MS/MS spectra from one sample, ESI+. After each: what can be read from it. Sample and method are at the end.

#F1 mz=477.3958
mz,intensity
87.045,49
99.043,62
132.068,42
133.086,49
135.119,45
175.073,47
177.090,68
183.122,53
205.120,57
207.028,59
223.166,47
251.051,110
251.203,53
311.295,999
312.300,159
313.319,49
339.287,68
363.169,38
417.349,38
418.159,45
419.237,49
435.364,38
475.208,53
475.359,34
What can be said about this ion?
Tentative formulas, best first: C30H53O4+, score 0.22. Elutes at 491 s.

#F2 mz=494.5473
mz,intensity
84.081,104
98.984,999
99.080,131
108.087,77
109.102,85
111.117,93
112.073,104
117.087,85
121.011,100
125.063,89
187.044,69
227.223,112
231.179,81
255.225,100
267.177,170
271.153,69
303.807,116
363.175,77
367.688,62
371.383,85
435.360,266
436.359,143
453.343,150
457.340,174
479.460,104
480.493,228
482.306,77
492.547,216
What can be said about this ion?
Small ions: 111.117 C8H15+, 84.081 C5H10N+. Elutes at 550 s.

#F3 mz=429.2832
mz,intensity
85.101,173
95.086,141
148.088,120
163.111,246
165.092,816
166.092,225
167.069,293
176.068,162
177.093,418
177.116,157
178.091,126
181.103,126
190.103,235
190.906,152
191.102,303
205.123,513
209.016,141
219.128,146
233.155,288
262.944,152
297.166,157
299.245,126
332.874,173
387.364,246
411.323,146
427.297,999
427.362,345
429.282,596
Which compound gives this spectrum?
Small ions: 95.086 C7H11+, 85.101 C6H13+. Elutes at 571 s.

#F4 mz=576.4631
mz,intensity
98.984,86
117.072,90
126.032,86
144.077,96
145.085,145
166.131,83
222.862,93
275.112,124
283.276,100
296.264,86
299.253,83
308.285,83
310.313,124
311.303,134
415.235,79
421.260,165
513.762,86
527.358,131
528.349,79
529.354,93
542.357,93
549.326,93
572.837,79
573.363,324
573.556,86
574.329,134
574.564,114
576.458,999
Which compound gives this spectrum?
Ion formula probably C33H63NNaO5+. Another ion of the same compound would help confirm this. Elutes at 573 s.

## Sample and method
Organism or sample type: Homo sapiens
Acquired on: maXis impact HD
Method: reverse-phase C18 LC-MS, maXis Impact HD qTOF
Material: stool (fecal swab)
Extract: 90% ethanol-water
Title: American Gut Phase 1 - Metabolomics
